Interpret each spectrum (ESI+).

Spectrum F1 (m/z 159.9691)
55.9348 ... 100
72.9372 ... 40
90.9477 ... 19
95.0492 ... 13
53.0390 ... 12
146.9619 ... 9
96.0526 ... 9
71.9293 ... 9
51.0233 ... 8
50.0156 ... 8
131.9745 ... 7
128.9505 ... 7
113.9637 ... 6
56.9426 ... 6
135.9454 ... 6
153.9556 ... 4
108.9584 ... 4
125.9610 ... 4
Likely iron adduct ion: FeC3H6NO3+. (p = 0.97). Eluted at 2.1 min.

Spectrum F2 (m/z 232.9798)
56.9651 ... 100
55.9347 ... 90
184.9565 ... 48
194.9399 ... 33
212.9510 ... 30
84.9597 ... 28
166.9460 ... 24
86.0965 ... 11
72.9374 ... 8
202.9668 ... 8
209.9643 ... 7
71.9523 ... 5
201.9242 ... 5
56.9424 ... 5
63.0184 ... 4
Likely inorganic or metal-containing ion. (p = 0.80). Eluted at 2.2 min.

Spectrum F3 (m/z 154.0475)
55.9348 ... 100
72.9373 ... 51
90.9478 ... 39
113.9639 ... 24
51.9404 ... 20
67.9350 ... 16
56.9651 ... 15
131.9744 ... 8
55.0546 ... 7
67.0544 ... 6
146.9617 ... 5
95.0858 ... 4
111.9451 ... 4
Likely inorganic or metal-containing ion. (p = 0.80). Eluted at 2.2 min.

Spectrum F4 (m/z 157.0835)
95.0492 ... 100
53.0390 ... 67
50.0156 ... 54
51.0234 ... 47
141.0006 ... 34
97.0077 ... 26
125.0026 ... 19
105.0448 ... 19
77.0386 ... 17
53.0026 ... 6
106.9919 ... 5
Tentative composition C6H14NaO3+. The call may need more than this one scan. Eluted at 2.2 min.

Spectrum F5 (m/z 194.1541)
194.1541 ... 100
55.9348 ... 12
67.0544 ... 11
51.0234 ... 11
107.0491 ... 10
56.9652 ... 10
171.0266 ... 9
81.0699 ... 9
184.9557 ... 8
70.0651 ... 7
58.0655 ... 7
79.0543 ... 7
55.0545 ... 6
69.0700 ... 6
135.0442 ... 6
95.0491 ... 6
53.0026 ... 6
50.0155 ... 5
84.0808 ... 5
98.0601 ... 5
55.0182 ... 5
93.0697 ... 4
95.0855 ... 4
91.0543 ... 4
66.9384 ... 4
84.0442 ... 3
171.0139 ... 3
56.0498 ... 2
Tentative composition C12H20NO+. (p = 0.75). Eluted at 2.2 min.
Peak assignments: 194.1541: C12H20NO+ precursor | 107.0491: C7H7O+ loss of C5H13N | 98.0601: C5H8NO+ loss of C7H12 | 95.0855: C7H11+ loss of C5H9NO | 95.0491: C6H7O+ loss of C6H13N | 93.0697: C7H9+ loss of C5H11NO | 91.0543: C7H7+ loss of C5H13NO | 84.0808: C5H10N+ loss of C7H10O | 84.0442: C4H6NO+ loss of C8H14 | 81.0699: C6H9+ loss of C6H11NO | 79.0543: C6H7+ loss of C6H13NO | 70.0651: C4H8N+ loss of C8H12O | 69.0700: C5H9+ loss of C7H11NO | 67.0544: C5H7+ loss of C7H13NO | 58.0655: C3H8N+ loss of C9H12O | 56.0498: C3H6N+ loss of C9H14O | 55.0545: C4H7+ loss of C8H13NO | 55.0182: C3H3O+ loss of C9H17N | 53.0026: C3HO+ loss of C9H19N | 51.0234: C4H3+ loss of C8H17NO | 50.0155: C4H2+•
Ranked candidates for C12H19NO [M+H]+: 1-azatricyclo[7.3.1.05,13]tridecan-2-one, O=C1CCC2CCCC3CCCN1C32 0.23 | none of these 0.77

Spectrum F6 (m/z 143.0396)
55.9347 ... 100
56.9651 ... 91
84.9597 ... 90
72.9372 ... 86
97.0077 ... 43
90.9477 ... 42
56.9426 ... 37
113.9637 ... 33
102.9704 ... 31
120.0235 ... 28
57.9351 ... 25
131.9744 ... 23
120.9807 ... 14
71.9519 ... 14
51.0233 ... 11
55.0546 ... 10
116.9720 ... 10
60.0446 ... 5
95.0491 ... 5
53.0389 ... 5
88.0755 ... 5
Unknown. Eluted at 2.1 min.

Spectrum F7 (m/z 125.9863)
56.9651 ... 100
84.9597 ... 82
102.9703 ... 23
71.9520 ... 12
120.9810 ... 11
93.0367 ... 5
Likely inorganic or metal-containing ion. (p = 0.80). Eluted at 2.2 min.

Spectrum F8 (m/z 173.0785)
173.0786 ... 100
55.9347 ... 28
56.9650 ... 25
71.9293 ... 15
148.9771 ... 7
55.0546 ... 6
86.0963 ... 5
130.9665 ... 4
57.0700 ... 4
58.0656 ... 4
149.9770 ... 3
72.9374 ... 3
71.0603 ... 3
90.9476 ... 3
Fragments with one fitting formula: 71.0603 C3H7N2+, 57.0700 C4H9+. Eluted at 2.2 min.

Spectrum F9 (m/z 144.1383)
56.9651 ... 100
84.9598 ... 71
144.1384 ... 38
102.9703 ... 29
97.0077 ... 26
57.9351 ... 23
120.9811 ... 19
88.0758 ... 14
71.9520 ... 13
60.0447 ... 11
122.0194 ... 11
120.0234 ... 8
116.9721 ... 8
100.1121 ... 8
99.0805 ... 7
Tentative composition C8H18NO+. The call may need more than this one scan. Some main peaks are unassigned, so the spectrum may be mixed. Eluted at 2.2 min.

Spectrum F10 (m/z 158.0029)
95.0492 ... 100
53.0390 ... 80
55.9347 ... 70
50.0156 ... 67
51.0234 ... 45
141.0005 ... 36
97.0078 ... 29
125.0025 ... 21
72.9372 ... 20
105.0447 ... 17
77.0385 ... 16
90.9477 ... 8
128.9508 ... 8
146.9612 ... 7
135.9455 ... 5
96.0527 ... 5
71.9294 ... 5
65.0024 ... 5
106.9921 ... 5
Unassigned. Eluted at 2.2 min.

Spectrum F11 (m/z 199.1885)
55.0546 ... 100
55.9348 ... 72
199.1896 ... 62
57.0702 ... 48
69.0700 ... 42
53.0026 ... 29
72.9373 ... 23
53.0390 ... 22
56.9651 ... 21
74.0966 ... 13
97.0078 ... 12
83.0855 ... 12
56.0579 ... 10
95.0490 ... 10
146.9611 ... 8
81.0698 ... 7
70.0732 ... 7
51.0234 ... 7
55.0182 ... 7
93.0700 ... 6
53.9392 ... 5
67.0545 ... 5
Fragments with one fitting formula: 74.0966 C4H12N+. Eluted at 2.2 min.

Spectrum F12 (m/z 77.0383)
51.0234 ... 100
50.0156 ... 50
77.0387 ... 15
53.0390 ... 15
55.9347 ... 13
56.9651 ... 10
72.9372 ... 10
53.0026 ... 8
Tentative composition C6H5+. (p = 0.67). Eluted at 2.2 min.
Peak assignments: 77.0387: C6H5+ precursor | 51.0234: C4H3+ loss of C2H2 | 50.0156: C4H2+•

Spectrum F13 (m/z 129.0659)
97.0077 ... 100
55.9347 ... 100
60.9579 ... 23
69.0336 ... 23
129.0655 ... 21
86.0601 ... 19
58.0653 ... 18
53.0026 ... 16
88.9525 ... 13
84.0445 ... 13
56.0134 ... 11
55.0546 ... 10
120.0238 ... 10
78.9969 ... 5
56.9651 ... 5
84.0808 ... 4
Composition C5H9N2O2+; not identified further. Some main peaks are unassigned, so the spectrum may be mixed. Eluted at 2.2 min.

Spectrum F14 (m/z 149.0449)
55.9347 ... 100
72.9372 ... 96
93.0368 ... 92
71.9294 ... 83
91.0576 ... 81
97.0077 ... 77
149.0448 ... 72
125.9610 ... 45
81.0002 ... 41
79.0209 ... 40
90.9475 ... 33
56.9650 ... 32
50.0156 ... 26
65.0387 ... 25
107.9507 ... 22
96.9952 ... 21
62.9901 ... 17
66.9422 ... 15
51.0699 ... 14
Tentative composition C6H5N4O+. This ion alone may not settle the call. Some main peaks are unassigned, so the spectrum may be mixed. Eluted at 2.2 min.

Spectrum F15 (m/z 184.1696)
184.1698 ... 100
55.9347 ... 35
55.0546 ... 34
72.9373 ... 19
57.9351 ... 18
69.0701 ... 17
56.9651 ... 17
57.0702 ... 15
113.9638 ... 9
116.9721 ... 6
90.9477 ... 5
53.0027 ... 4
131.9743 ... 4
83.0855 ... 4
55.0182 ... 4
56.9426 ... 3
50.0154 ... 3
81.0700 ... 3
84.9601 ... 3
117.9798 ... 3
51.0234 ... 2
Composition C11H22NO+; not identified further. Eluted at 2.2 min.

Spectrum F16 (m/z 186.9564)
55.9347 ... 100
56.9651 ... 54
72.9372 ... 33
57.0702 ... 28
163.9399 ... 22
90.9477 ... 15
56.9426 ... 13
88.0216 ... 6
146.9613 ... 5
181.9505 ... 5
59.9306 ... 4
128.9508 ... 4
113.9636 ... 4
Likely inorganic or metal-containing ion. (p = 0.80). Eluted at 2.2 min.

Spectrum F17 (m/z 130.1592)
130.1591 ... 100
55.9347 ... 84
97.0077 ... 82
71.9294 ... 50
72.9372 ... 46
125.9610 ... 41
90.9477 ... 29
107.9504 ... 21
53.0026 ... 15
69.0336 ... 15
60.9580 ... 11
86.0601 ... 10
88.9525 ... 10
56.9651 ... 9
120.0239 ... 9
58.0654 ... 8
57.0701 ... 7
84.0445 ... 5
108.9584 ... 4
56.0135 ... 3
Tentative composition C8H20N+. The call may need more than this one scan. Some main peaks are unassigned, so the spectrum may be mixed. Eluted at 2.2 min.

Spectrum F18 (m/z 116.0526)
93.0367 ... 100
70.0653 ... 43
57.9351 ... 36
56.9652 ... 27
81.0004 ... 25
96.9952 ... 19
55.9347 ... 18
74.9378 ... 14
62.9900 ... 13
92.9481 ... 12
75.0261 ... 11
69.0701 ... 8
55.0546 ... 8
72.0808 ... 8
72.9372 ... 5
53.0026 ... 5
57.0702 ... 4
Likely aluminium adduct ion: AlC3H9N2O+. A better scan would help confirm this. (p = 0.73). Eluted at 2.2 min.

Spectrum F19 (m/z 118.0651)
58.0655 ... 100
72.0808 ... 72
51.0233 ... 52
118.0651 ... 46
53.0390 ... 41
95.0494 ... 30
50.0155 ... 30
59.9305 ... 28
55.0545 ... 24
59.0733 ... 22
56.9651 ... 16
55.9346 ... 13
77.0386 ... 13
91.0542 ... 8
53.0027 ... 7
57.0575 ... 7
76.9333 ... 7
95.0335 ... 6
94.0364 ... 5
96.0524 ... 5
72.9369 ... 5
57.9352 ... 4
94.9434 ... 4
Composition C8H8N+; not identified further. Eluted at 2.2 min.

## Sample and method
Sample origin: Homo sapiens
Mass spectrometer: Q Exactive
Study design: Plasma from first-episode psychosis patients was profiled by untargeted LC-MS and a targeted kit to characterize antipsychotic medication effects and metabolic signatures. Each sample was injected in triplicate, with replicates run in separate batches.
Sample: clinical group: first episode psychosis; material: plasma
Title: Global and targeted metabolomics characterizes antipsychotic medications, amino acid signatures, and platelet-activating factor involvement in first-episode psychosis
